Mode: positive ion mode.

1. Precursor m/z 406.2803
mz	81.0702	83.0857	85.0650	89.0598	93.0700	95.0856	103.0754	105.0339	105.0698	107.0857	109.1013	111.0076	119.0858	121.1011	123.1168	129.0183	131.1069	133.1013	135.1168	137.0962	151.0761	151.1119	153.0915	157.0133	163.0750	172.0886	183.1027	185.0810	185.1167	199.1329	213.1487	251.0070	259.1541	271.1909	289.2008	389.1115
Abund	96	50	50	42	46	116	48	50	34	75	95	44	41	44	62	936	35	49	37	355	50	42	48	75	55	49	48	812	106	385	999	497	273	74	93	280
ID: [M+NH4]+ of C20H36O7; a weak lead is CCCCCCOC(=O)C(O)(CC(=O)OCCCC)CC(=O)OCCCC or something close to it. Likely class: Carboxylic acids and derivatives. Estimated probability 0.53. Elutes at 10.6 min.
Chance of each structure for C20H36O7 [M+NH4]+: CCCCCCOC(=O)C(O)(CC(=O)OCCCC)CC(=O)OCCCC, p=0.25; CCCCCCOC(=O)CC(O)(CC(=O)OCCCC)C(=O)OCCCC (in silico), p=0.10; not listed, p=0.65
Fragment ions: 289.2008 C15H29O5+; 271.1909 C15H27O4+; 259.1541 C13H23O5+; 213.1487 C12H21O3+; 199.1329 C11H19O3+; 185.1167 C10H17O3+; 185.0810 C9H13O4+; 163.0750 C10H11O2+; 157.0133 C6H5O5+; 153.0915 C9H13O2+; 151.1119 C10H15O+; 151.0761 C9H11O2+; 137.0962 C9H13O+; 133.1013 C10H13+; 129.0183 C5H5O4+; 123.1168 C9H15+; 121.1011 C9H13+; 119.0858 C9H11+; 111.0076 C5H3O3+; 109.1013 C8H13+; 107.0857 C8H11+; 105.0339 C7H5O+; 103.0754 C5H11O2+; 95.0856 C7H11+; 93.0700 C7H9+; 89.0598 C4H9O2+; 85.0650 C5H9O+; 83.0857 C6H11+; 81.0702 C6H9+

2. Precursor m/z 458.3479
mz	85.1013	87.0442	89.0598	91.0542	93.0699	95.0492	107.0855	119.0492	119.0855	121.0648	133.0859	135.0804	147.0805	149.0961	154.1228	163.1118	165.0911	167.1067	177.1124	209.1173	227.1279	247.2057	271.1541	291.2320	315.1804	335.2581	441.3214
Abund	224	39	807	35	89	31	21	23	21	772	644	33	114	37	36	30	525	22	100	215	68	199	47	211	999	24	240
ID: [M+NH4]+ of C25H44O6; a weak lead is CCCCCCCCCc1ccc(OCCOCCOCCOCCOCCO)cc1 or something close to it. Likely class: Benzene and substituted derivatives. Estimated probability 0.51. Elutes at 10.8 min.
Chance of each structure for C25H44O6 [M+NH4]+: CCCCCCC(C)(C)c1ccc(OCCOCCOCCOCCOCCO)cc1, p=0.28; CCCCCCCCCc1ccc(OCCOCCOCCOCCOCCO)cc1, p=0.14; not listed, p=0.58
Fragment ions: 441.3214 C25H45O6+; 315.1804 C16H27O6+; 271.1541 C14H23O5+; 247.2057 C17H27O+; 227.1279 C12H19O4+; 209.1173 C12H17O3+; 165.0911 C10H13O2+; 147.0805 C10H11O+; 121.0648 C8H9O+; 93.0699 C7H9+; 85.1013 C6H13+

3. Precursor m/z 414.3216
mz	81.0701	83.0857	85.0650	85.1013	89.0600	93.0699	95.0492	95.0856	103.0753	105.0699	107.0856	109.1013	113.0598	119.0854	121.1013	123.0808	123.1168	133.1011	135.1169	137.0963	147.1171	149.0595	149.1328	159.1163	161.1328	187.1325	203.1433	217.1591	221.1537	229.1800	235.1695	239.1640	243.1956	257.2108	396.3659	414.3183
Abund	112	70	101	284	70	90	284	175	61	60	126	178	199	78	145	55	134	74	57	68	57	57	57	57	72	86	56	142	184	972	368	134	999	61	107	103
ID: Best ion formula, uncertain: C23H44NO5+. Estimated probability 0.51. Elutes at 10.6 min.
Fragment ions: 414.3183 C23H44NO5+ precursor; 257.2108 C15H29O3+; 243.1956 C14H27O3+; 239.1640 C14H23O3+; 229.1800 C13H25O3+; 221.1537 C14H21O2+; 217.1591 C15H21O+; 203.1433 C14H19O+; 187.1325 C10H19O3+; 161.1328 C12H17+; 159.1163 C12H15+; 149.1328 C11H17+; 149.0595 C9H9O2+; 147.1171 C11H15+; 137.0963 C9H13O+; 135.1169 C10H15+; 133.1011 C10H13+; 123.1168 C9H15+; 123.0808 C8H11O+; 121.1013 C9H13+; 119.0854 C9H11+; 113.0598 C6H9O2+; 109.1013 C8H13+; 107.0856 C8H11+; 105.0699 C8H9+; 103.0753 C5H11O2+; 95.0856 C7H11+; 95.0492 C6H7O+; 93.0699 C7H9+; 85.1013 C6H13+; 85.0650 C5H9O+; 83.0857 C6H11+; 81.0701 C6H9+

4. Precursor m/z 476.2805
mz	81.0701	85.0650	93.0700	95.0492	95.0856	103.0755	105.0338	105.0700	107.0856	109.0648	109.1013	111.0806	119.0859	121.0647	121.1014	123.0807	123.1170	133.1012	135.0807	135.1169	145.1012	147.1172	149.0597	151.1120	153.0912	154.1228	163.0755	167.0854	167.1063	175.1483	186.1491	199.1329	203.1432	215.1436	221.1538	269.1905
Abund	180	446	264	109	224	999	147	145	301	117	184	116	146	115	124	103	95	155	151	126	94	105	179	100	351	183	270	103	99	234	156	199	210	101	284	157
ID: By mass alone: 154.1228 C9H16NO+, 153.0912 C9H13O2+, 151.1120 C10H15O+, 147.1172 C11H15+, 145.1012 C11H13+, 135.1169 C10H15+, 135.0807 C9H11O+, 133.1012 C10H13+, 123.1170 C9H15+, 123.0807 C8H11O+, 121.1014 C9H13+, 121.0647 C8H9O+, 119.0859 C9H11+, 111.0806 C7H11O+, 109.1013 C8H13+, 109.0648 C7H9O+, 107.0856 C8H11+, 105.0700 C8H9+, 103.0755 C5H11O2+, 95.0856 C7H11+, 95.0492 C6H7O+, 93.0700 C7H9+, 85.0650 C5H9O+, 81.0701 C6H9+. Formula candidates: C30H38NO4+, score 0.37. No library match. Elutes at 10.7 min.

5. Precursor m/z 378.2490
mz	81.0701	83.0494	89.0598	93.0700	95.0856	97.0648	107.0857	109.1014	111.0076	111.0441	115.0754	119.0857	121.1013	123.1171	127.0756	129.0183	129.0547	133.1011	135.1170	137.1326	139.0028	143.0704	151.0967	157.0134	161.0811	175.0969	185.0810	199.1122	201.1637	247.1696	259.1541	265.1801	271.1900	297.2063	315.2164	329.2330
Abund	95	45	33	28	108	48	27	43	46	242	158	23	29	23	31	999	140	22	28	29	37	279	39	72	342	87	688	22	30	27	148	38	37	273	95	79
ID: [M+NH4]+ of C18H32O7; best candidate, uncertain: Tributyl citrate, CCCCOC(=O)CC(O)(CC(=O)OCCCC)C(=O)OCCCC. Likely class: Carboxylic acids and derivatives. Estimated probability 0.59. Elutes at 10.6 min.
Chance of each structure for C18H32O7 [M+NH4]+: Tributyl citrate, CCCCOC(=O)CC(O)(CC(=O)OCCCC)C(=O)OCCCC, p=0.59; tris(2-methylpropyl) 2-hydroxypropane-1,2,3-tricarboxylate, CC(C)COC(=O)CC(O)(CC(=O)OCC(C)C)C(=O)OCC(C)C, p=0.10; CCCCOC(=O)CC(O)(CC(=O)OCC(C)C)C(=O)OCC(C)C, p=0.04; not listed, p=0.27
Fragment ions: 315.2164 C17H31O5+; 297.2063 C17H29O4+; 259.1541 C13H23O5+; 185.0810 C9H13O4+; 175.0969 C8H15O4+; 161.0811 C7H13O4+; 157.0134 C6H5O5+; 143.0704 C7H11O3+; 129.0547 C6H9O3+; 129.0183 C5H5O4+; 115.0754 C6H11O2+; 111.0441 C6H7O2+; 111.0076 C5H3O3+; 109.1014 C8H13+; 97.0648 C6H9O+; 95.0856 C7H11+; 83.0494 C5H7O+; 81.0701 C6H9+

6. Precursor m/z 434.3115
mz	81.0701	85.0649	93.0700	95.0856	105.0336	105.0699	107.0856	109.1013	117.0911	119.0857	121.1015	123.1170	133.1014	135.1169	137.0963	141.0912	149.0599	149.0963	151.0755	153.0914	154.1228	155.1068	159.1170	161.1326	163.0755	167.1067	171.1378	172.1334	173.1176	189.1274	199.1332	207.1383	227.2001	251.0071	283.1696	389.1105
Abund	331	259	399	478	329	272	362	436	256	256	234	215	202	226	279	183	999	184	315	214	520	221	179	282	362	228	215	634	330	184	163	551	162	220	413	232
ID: Composition C22H44NO7+; not identified further. This scan alone may not settle the call. Estimated probability 0.91. Elutes at 10.6 min.
Fragment ions: 227.2001 C14H27O2+; 207.1383 C13H19O2+; 199.1332 C11H19O3+; 189.1274 C13H17O+; 173.1176 C9H17O3+; 172.1334 C9H18NO2+; 171.1378 C10H19O2+; 167.1067 C10H15O2+; 163.0755 C10H11O2+; 161.1326 C12H17+; 159.1170 C12H15+; 155.1068 C9H15O2+; 154.1228 C9H16NO+; 153.0914 C9H13O2+; 151.0755 C9H11O2+; 149.0963 C10H13O+; 149.0599 C9H9O2+; 141.0912 C8H13O2+; 137.0963 C9H13O+; 135.1169 C10H15+; 133.1014 C10H13+; 123.1170 C9H15+; 121.1015 C9H13+; 119.0857 C9H11+; 117.0911 C6H13O2+; 109.1013 C8H13+; 107.0856 C8H11+; 105.0699 C8H9+; 105.0336 C7H5O+; 95.0856 C7H11+; 93.0700 C7H9+; 85.0649 C5H9O+; 81.0701 C6H9+

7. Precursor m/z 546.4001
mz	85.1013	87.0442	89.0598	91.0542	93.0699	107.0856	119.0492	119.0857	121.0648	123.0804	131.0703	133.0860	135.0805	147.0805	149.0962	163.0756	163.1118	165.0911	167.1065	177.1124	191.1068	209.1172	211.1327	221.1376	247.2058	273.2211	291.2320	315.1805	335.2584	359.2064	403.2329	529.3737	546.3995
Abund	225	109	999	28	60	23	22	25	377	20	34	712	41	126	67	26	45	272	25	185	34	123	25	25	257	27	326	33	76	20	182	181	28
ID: [M+NH4]+ of C29H52O8; a weak lead is CCCCCCCCCc1ccc(OCCOCCOCCOCCOCCOCCOCCO)cc1 or something close to it. Likely class: Benzene and substituted derivatives. Estimated probability 0.52. Elutes at 10.8 min.
Chance of each structure for C29H52O8 [M+NH4]+: CCCCCCCCCc1ccc(OCCOCCOCCOCCOCCOCCOCCO)cc1, p=0.22; CCCCCCC(C)(C)c1ccc(OCCOCCOCCOCCOCCOCCOCCO)cc1, p=0.18; not listed, p=0.60
Fragment ions: 546.3995 C29H56NO8+ precursor; 529.3737 C29H53O8+; 403.2329 C20H35O8+; 291.2320 C19H31O2+; 247.2058 C17H27O+; 209.1172 C12H17O3+; 165.0911 C10H13O2+; 163.1118 C11H15O+; 149.0962 C10H13O+; 147.0805 C10H11O+; 135.0805 C9H11O+; 121.0648 C8H9O+; 93.0699 C7H9+; 87.0442 C4H7O2+; 85.1013 C6H13+

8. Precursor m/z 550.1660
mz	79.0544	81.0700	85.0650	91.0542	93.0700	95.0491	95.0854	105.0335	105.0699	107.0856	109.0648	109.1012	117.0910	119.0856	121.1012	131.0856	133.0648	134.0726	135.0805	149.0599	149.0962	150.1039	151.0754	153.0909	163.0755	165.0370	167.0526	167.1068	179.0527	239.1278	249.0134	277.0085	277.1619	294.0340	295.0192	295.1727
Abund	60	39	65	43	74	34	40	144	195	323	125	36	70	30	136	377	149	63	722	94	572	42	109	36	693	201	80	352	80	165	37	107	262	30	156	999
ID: By mass alone: 167.1068 C10H15O2+, 151.0754 C9H11O2+, 149.0962 C10H13O+, 135.0805 C9H11O+, 131.0856 C10H11+, 121.1012 C9H13+, 117.0910 C6H13O2+, 109.0648 C7H9O+, 107.0856 C8H11+, 105.0699 C8H9+, 93.0700 C7H9+, 85.0650 C5H9O+, 79.0544 C6H7+. No formula scored well. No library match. Elutes at 10.8 min.

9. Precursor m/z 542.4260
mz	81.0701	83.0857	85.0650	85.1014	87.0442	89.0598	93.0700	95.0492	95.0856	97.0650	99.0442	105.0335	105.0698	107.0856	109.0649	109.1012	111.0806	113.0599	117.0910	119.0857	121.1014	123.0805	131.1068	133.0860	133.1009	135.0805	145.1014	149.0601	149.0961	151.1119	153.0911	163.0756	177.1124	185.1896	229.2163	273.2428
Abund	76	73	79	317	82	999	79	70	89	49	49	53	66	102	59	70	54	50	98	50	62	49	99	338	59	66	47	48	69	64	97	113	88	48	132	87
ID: C27H60NO9+; most likely C27H56O9 as [M+NH4]+. No structure assigned. Likely class: Organooxygen compounds. This scan alone may not settle the call. Estimated probability 0.92. Elutes at 10.6 min.
Chance of each structure for C27H56O9 [M+NH4]+: CCCCCCCCCCCOCCOCCOCCOCCOCCOCCOCCOCCO, p=0.16; CCCCCCCCCC(C)OCCOCCOCCOCCOCCOCCOCCOCCO (in silico), p=0.09; CCCCCCCCC(CC)OCCOCCOCCOCCOCCOCCOCCOCCO (in silico), p=0.04; not listed, p=0.71
Fragment ions: 273.2428 C16H33O3+; 229.2163 C14H29O2+; 185.1896 C12H25O+; 177.1124 C8H17O4+; 163.0756 C10H11O2+; 153.0911 C9H13O2+; 151.1119 C10H15O+; 149.0961 C10H13O+; 149.0601 C9H9O2+; 145.1014 C11H13+; 135.0805 C9H11O+; 133.1009 C10H13+; 133.0860 C6H13O3+; 131.1068 C7H15O2+; 123.0805 C8H11O+; 121.1014 C9H13+; 119.0857 C9H11+; 117.0910 C6H13O2+; 113.0599 C6H9O2+; 111.0806 C7H11O+; 109.1012 C8H13+; 109.0649 C7H9O+; 107.0856 C8H11+; 105.0698 C8H9+; 105.0335 C7H5O+; 99.0442 C5H7O2+; 97.0650 C6H9O+; 95.0856 C7H11+; 95.0492 C6H7O+; 93.0700 C7H9+; 89.0598 C4H9O2+; 87.0442 C4H7O2+; 85.1014 C6H13+; 85.0650 C5H9O+; 83.0857 C6H11+; 81.0701 C6H9+

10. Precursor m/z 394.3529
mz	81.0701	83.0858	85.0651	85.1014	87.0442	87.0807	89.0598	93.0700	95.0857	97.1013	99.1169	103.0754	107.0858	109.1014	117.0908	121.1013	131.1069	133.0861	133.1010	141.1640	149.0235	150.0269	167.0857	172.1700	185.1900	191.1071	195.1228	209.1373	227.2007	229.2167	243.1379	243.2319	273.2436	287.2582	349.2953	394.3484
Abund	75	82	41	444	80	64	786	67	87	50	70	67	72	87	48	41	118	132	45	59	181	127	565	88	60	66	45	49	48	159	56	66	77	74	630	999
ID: Mass differences fit C2H7N to 349.2953. By mass alone: 172.1700 C10H22NO+, 141.1640 C10H21+, 133.1010 C10H13+, 133.0861 C6H13O3+, 131.1069 C7H15O2+, 121.1013 C9H13+, 117.0908 C6H13O2+, 109.1014 C8H13+, 107.0858 C8H11+, 103.0754 C5H11O2+, 99.1169 C7H15+, 97.1013 C7H13+, 95.0857 C7H11+, 93.0700 C7H9+, 89.0598 C4H9O2+, 87.0807 C5H11O+, 87.0442 C4H7O2+, 85.1014 C6H13+, 85.0651 C5H9O+, 83.0858 C6H11+, 81.0701 C6H9+. No formula scored well. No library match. Elutes at 10.7 min.

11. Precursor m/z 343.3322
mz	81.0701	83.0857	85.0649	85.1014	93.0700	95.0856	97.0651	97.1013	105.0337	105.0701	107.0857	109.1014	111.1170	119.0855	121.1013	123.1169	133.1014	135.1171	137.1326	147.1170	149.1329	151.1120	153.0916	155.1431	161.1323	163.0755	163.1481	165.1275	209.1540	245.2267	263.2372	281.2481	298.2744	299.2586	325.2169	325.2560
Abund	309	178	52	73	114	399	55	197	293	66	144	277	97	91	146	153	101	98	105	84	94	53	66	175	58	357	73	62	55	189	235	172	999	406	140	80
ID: Mass differences fit C2H7N to 298.2744. By mass alone: 155.1431 C10H19O+, 137.1326 C10H17+, 135.1171 C10H15+, 133.1014 C10H13+, 123.1169 C9H15+, 121.1013 C9H13+, 119.0855 C9H11+, 111.1170 C8H15+, 109.1014 C8H13+, 107.0857 C8H11+, 105.0701 C8H9+, 97.1013 C7H13+, 97.0651 C6H9O+, 95.0856 C7H11+, 93.0700 C7H9+, 85.1014 C6H13+, 85.0649 C5H9O+, 83.0857 C6H11+, 81.0701 C6H9+. No formula scored well. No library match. Elutes at 10.6 min.

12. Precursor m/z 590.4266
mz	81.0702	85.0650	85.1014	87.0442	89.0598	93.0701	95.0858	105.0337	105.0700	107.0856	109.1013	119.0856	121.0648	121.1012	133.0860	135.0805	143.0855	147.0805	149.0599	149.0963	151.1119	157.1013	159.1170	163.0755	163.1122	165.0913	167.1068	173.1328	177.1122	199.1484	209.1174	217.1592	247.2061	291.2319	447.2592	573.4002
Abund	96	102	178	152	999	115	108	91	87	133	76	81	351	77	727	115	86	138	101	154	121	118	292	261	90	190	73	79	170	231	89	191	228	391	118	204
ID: [M+NH4]+ of C31H56O9; a weak lead is CCCCCCCCCc1ccc(OCCOCCOCCOCCOCCOCCOCCOCCO)cc1 or something close to it. Estimated probability 0.51. Elutes at 10.8 min.
Chance of each structure for C31H56O9 [M+NH4]+: CCCCCCCCCc1ccc(OCCOCCOCCOCCOCCOCCOCCOCCO)cc1, p=0.24; CCCCCCC(C)(C)c1ccc(OCCOCCOCCOCCOCCOCCOCCOCCO)cc1, p=0.08; CCCCCCCCCc1ccccc1OCCOCCOCCOCCOCCOCCOCCOCCO, p=0.08; not listed, p=0.60
Fragment ions: 573.4002 C31H57O9+; 447.2592 C22H39O9+; 291.2319 C19H31O2+; 247.2061 C17H27O+; 217.1592 C15H21O+; 209.1174 C12H17O3+; 199.1484 C15H19+; 173.1328 C13H17+; 167.1068 C10H15O2+; 165.0913 C10H13O2+; 163.1122 C11H15O+; 163.0755 C10H11O2+; 159.1170 C12H15+; 157.1013 C12H13+; 151.1119 C10H15O+; 149.0963 C10H13O+; 149.0599 C9H9O2+; 147.0805 C10H11O+; 143.0855 C11H11+; 135.0805 C9H11O+; 121.1012 C9H13+; 121.0648 C8H9O+; 119.0856 C9H11+; 109.1013 C8H13+; 107.0856 C8H11+; 105.0700 C8H9+; 105.0337 C7H5O+; 95.0858 C7H11+; 93.0701 C7H9+; 87.0442 C4H7O2+; 85.1014 C6H13+; 85.0650 C5H9O+; 81.0702 C6H9+

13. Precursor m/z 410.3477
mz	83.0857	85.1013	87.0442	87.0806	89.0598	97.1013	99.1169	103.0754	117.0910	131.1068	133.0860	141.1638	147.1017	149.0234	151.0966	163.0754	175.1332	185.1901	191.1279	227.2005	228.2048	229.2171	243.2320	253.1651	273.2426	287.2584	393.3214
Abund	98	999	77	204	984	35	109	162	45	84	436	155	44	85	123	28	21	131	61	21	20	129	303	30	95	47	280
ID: [M+NH4]+ of C21H44O6; a weak lead is 2-[2-[2-[2-(2-undecoxyethoxy)ethoxy]ethoxy]ethoxy]ethanol, CCCCCCCCCCCOCCOCCOCCOCCOCCO or something close to it. Likely class: Organooxygen compounds. Estimated probability 0.50. Elutes at 10.7 min.
Fragment ions: 393.3214 C21H45O6+; 191.1279 C9H19O4+; 185.1901 C12H25O+; 151.0966 C6H15O4+; 147.1017 C7H15O3+; 141.1638 C10H21+; 131.1068 C7H15O2+; 117.0910 C6H13O2+; 103.0754 C5H11O2+; 99.1169 C7H15+; 87.0806 C5H11O+; 87.0442 C4H7O2+; 85.1013 C6H13+; 83.0857 C6H11+

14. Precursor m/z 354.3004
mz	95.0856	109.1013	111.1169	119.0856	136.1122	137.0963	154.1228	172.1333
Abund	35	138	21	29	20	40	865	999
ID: [M+H]+ of C21H39NO3; a weak lead is 2-[1-[(dodecanoylamino)methyl]cyclohexyl]acetic acid, CCCCCCCCCCCC(=O)NCC1(CC(=O)O)CCCCC1 or something close to it. Estimated probability 0.50. Elutes at 10.7 min.
Chance of each structure for C21H39NO3 [M+H]+: 2-[1-[(dodecanoylamino)methyl]cyclohexyl]acetic acid, CCCCCCCCCCCC(=O)NCC1(CC(=O)O)CCCCC1, p=0.50; not listed, p=0.50
Fragment ions: 172.1333 C9H18NO2+; 154.1228 C9H16NO+; 137.0963 C9H13O+; 109.1013 C8H13+

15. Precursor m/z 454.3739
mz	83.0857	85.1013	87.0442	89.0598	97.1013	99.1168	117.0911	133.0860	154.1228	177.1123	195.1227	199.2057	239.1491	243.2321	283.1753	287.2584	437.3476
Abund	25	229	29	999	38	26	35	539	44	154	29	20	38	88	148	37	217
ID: [M+NH4]+ of C23H48O7; a weak lead is CCCCCCCCCCCOCCOCCOCCOCCOCCOCCO or something close to it. Likely class: Organooxygen compounds. Estimated probability 0.66. Elutes at 10.7 min.
Chance of each structure for C23H48O7 [M+NH4]+: CCCCCCCCCCCOCCOCCOCCOCCOCCOCCO, p=0.66; not listed, p=0.34
Fragment ions: 437.3476 C23H49O7+; 283.1753 C12H27O7+; 243.2321 C15H31O2+; 177.1123 C8H17O4+; 154.1228 C9H16NO+; 133.0860 C6H13O3+; 89.0598 C4H9O2+; 85.1013 C6H13+

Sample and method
Source given for the study: environmental samples
Mass spectrometer: Q Exactive
Study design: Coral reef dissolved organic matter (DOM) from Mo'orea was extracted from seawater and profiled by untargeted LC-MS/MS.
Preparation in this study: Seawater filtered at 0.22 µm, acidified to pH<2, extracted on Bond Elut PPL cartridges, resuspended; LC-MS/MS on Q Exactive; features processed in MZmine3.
Setting: coral reef, Mo'orea
Method: Q Exactive LC-MS/MS, PPL extract
Material: seawater DOM (PPL extract)
Title: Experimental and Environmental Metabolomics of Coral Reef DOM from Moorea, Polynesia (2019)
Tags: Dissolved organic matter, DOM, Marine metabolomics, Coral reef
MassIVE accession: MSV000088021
